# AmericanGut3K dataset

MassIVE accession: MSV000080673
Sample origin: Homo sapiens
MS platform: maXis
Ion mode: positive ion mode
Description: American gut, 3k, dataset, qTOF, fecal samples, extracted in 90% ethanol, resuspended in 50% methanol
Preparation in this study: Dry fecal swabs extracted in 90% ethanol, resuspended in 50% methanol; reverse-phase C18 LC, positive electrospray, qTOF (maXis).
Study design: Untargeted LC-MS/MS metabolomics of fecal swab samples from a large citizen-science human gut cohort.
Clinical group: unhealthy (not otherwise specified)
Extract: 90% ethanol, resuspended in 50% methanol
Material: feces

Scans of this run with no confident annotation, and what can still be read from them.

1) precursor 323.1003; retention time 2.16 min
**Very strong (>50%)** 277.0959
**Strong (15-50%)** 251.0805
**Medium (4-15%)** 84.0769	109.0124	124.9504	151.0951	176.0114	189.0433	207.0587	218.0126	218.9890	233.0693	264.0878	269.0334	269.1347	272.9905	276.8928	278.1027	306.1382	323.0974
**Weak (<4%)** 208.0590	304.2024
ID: Likely metal adduct ion.

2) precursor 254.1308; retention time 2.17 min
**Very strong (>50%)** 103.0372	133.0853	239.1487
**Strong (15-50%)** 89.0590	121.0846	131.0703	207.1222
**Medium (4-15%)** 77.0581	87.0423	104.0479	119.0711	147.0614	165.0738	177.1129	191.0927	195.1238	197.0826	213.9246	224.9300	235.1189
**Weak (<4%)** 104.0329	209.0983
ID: No formula scored well. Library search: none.

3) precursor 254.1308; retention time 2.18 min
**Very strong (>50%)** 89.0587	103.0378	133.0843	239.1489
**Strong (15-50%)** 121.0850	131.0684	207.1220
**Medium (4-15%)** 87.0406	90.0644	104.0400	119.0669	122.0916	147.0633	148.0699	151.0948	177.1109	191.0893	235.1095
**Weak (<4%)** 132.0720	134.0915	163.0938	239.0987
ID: No formula scored well. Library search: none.

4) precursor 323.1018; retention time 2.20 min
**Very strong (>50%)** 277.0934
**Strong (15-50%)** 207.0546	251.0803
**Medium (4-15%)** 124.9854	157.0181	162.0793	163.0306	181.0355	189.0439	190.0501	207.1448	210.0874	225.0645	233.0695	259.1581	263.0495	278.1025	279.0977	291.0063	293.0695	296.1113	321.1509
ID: Likely metal adduct ion.

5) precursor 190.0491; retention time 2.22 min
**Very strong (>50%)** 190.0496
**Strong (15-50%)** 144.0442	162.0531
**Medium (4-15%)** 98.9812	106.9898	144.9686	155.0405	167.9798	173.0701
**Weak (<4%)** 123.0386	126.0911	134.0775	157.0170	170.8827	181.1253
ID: Likely formula C10H7NO3 ([M+H]+, ion C10H8NO3+).

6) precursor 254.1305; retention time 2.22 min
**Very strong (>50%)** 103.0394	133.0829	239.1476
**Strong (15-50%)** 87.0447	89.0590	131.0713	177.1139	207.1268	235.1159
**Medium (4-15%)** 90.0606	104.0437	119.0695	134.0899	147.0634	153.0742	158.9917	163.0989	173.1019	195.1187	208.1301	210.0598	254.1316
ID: By mass alone: 173.1019 C6H13N4O2+. No formula scored well. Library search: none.

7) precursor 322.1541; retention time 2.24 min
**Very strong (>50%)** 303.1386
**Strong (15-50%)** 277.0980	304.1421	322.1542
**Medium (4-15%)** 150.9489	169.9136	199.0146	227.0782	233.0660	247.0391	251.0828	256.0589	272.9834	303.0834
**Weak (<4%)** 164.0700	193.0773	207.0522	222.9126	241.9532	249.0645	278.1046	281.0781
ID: Best ion formula, uncertain: C19H20N3O2+. This scan alone may not settle the call.

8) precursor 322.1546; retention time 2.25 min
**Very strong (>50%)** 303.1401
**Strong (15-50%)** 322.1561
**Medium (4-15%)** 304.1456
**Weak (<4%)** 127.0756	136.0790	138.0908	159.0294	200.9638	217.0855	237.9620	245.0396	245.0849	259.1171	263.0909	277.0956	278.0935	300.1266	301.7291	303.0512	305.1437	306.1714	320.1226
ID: Best ion formula, uncertain: C19H20N3O2+. This scan alone may not settle the call.

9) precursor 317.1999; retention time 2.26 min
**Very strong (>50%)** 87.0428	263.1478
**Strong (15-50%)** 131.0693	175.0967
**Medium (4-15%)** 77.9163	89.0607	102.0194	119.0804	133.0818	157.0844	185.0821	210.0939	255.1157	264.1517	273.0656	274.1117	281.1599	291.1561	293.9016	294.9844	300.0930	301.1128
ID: By mass alone: 119.0804 C4H11N2O2+, 87.0428 C4H7O2+. No formula scored well. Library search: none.

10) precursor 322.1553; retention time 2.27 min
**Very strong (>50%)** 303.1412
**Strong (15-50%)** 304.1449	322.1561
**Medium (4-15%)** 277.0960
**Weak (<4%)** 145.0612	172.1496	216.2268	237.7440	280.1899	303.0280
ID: Best ion formula, uncertain: C19H20N3O2+. This scan alone may not settle the call.

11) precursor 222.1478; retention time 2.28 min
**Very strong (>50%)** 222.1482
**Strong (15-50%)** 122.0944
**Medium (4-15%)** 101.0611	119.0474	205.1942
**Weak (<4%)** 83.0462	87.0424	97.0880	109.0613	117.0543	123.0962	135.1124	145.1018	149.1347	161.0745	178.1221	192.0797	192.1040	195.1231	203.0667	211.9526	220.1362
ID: Best ion formula, uncertain: C13H20NO2+. This scan alone may not settle the call.

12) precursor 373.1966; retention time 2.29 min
**Very strong (>50%)** 281.1483 [C14H21N2O4+ (C3H8O3 lost)]	341.1701 [C16H25N2O6+ (CH4O lost)]
**Strong (15-50%)** 237.1589 [C13H21N2O2+]	295.1562	297.1807 [C15H25N2O4+ (C2H4O3 lost)]	323.1636	342.1716
**Medium (4-15%)** 130.0916	146.0332	152.0690	186.0602 [C4H12NO7+]	207.1227 [C9H19O5+]	251.1466	271.9349	277.0677	296.1660	307.9948	319.1046	337.1469	338.9976	348.7219	368.9122
ID: Best ion formula, uncertain: C17H29N2O7+. Another ion of the same compound would help confirm this.

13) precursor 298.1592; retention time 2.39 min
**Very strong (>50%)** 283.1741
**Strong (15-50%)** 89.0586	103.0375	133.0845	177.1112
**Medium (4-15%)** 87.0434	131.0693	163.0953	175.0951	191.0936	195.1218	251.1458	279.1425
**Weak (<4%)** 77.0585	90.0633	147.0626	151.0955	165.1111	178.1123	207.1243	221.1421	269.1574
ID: By mass alone: 89.0586 C4H9O2+, 87.0434 C4H7O2+. No formula scored well. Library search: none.

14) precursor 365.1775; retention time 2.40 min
**Very strong (>50%)** 365.1777 [C21H22FN4O+ (precursor)]
**Strong (15-50%)** 347.1666 [C21H20FN4+ (H2O lost)]
**Medium (4-15%)** 251.0797	316.9328	321.1244 [C19H16FN3O+•]	348.1651	363.1591
**Weak (<4%)** 85.0269	117.0892	152.9516	182.9978	240.8895	259.0972	290.7227	313.9365	314.8549	320.1856	321.0988	330.1151	345.3513	357.2350	363.2326
ID: Tentatively Cc1ccc(C2C=C(c3ccc(F)cc3)Nc3nc(CCCO)nn32)cc1 (C21H21FN4O, [M+H]+). This scan alone may not settle the call.
Structure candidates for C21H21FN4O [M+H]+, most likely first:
  52% Cc1ccc(C2C=C(c3ccc(F)cc3)Nc3nc(CCCO)nn32)cc1
  48% none of these

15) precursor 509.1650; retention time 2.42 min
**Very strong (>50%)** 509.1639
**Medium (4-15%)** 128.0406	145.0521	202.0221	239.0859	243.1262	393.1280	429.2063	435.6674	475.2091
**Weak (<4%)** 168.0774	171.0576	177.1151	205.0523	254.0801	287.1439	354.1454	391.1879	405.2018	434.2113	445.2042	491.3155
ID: Best ion formula, uncertain: C22H30NaO12+. This scan alone may not settle the call.

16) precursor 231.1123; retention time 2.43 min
**Very strong (>50%)** 158.0963 [C11H12N+ (C2H3NO2 lost)]	231.1122 [C13H15N2O2+ (precursor)]
**Strong (15-50%)** 146.0610	159.0998	188.0694 [C11H10NO2+ (C2H5N lost)]	214.0854 [C13H12NO2+ (NH3 lost)]
**Medium (4-15%)** 112.1100	118.0527	130.0632	142.0732	143.0708	154.0654 [C11H8N+ (C2H7NO2 lost)]	156.0863	157.0882	168.0797 [C12H10N+ (CH5NO2 lost)]	169.0796	170.0998	187.1212	190.0183	196.0760 [C13H10NO+ (H2O + NH3 lost)]	210.0566	215.0919
ID: Likely Tetrahydroharman-3-carboxylic acid, CC1NC(C(=O)O)Cc2c1[nH]c1ccccc21 (C13H14N2O2, [M+H]+). Class: Harmala alkaloids.
Structure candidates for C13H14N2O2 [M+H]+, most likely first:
  72% Tetrahydroharman-3-carboxylic acid, CC1NC(C(=O)O)Cc2c1[nH]c1ccccc21
  28% none of these

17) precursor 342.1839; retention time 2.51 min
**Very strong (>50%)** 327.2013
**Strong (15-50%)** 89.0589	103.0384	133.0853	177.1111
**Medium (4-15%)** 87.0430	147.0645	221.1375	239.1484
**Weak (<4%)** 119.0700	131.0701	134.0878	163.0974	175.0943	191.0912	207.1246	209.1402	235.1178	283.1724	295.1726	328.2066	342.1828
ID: Likely magnesium adduct ion: MgC18H28N3S+.

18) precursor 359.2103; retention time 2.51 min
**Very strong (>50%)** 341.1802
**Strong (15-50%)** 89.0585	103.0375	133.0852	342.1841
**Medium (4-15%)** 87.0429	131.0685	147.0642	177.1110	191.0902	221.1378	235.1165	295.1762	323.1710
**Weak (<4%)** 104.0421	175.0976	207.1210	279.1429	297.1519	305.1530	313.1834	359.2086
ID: Likely magnesium adduct ion: MgC17H35O4S+.

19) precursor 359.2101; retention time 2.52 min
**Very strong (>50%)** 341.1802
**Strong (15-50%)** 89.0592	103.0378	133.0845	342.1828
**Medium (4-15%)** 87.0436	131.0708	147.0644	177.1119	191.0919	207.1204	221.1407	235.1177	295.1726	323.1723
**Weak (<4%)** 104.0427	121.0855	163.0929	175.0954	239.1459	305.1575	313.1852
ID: Likely magnesium adduct ion: MgC17H35O4S+.

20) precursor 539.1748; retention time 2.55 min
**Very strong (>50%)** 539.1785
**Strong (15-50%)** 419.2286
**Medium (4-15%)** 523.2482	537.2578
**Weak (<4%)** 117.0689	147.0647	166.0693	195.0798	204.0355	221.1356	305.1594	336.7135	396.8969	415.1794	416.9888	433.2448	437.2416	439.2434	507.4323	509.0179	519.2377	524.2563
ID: By mass alone: 117.0689 C9H9+. No formula scored well. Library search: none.

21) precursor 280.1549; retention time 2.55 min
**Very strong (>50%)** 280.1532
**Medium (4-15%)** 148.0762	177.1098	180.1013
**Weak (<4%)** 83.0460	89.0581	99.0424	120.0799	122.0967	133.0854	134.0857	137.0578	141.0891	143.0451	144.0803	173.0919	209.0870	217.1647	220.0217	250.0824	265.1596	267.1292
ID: Best ion formula, uncertain: C15H22NO4+.

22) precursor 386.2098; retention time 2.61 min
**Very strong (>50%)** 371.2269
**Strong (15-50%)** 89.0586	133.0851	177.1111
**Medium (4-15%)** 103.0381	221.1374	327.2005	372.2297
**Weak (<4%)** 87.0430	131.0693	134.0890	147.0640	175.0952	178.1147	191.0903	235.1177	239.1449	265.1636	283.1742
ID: Likely magnesium adduct ion: MgC13H34N2O9+. This scan alone may not settle the call.
